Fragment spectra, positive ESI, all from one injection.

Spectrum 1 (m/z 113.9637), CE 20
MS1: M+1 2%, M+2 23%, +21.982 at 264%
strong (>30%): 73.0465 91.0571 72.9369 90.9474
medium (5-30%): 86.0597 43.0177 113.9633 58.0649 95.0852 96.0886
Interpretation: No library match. No confident formula. Eluted at 7.3 min.

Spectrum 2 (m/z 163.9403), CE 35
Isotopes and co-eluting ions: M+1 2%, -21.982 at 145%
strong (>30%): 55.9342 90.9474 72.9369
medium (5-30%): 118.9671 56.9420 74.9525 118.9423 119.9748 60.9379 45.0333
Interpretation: Likely inorganic or metal-containing ion. Eluted at 7.4 min.

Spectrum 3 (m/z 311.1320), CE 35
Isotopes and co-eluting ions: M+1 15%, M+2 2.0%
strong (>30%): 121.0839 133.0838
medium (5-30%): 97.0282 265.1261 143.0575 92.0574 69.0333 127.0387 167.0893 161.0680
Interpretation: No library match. No confident formula. Precursor loses CH2O2 to 265.1261. By mass alone: 127.0387 C6H7O3+, 97.0282 C5H5O2+, 69.0333 C4H5O+. Eluted at 7.4 min.

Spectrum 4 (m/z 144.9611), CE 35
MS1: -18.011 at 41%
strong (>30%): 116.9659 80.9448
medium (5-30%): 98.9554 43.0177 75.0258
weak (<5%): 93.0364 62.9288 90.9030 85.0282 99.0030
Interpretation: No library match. No confident formula. Precursor loses CO to 116.9659, CH2O2 to 98.9554, CH2O2 + H2O to 80.9448. Eluted at 7.4 min.

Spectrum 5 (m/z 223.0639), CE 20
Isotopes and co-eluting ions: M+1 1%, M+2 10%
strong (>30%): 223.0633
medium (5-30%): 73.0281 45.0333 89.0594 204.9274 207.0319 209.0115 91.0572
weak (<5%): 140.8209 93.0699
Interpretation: Likely metal adduct ion. A better scan would help confirm this. Eluted at 7.4 min.

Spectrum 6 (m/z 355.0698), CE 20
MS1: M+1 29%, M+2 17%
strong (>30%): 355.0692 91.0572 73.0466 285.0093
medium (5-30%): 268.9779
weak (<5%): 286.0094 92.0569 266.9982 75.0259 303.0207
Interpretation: Likely siloxane background ion. Eluted at 7.5 min.

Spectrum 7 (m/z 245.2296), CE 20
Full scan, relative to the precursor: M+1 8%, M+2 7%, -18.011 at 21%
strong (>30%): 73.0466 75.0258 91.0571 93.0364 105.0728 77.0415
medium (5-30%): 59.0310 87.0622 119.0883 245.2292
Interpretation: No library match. No confident formula. Eluted at 7.6 min.

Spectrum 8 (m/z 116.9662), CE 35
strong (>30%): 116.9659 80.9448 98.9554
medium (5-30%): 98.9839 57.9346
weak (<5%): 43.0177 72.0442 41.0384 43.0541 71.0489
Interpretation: Likely inorganic or metal-containing ion. Eluted at 7.7 min.

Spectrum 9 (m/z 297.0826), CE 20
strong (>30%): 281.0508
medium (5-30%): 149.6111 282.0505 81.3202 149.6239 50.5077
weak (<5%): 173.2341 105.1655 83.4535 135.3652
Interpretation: Likely siloxane background ion. A better scan would help confirm this. Eluted at 7.7 min.

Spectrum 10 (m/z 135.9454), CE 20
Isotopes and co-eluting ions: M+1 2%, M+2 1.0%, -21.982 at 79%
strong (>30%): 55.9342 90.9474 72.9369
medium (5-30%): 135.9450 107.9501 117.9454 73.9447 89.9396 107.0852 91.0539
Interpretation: Likely inorganic or metal-containing ion. Eluted at 7.9 min.

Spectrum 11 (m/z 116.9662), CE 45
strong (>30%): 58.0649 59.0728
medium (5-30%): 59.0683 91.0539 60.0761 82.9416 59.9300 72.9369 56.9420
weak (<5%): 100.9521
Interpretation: Likely inorganic or metal-containing ion. A better scan would help confirm this. Eluted at 8.1 min.

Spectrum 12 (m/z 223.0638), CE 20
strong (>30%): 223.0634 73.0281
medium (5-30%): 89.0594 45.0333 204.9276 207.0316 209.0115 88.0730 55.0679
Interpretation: Likely metal adduct ion. A better scan would help confirm this. Eluted at 8.1 min.

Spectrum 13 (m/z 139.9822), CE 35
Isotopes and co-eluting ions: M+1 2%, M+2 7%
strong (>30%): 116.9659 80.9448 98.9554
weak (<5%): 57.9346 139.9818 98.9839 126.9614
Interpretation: Likely inorganic or metal-containing ion. Eluted at 8.2 min.

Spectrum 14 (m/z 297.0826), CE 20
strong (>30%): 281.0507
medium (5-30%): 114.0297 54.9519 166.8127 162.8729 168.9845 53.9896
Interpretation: Likely siloxane background ion. A better scan would help confirm this. Eluted at 8.2 min.

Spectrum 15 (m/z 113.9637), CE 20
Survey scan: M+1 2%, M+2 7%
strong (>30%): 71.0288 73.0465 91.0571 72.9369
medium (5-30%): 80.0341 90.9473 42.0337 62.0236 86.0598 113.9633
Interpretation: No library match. No confident formula. Eluted at 8.7 min.

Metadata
Species: Homo sapiens
Acquired on: Thermo Orbitrap Fusion Lumos Tribrid
This injection: material: CAR-T cells; treatment: rapamycin (mTOR inhibitor); health: leukemia, short-term responder to CD19 CAR T therapy; method: reversed-phase positive mode; outcome: Short term responders
Dataset: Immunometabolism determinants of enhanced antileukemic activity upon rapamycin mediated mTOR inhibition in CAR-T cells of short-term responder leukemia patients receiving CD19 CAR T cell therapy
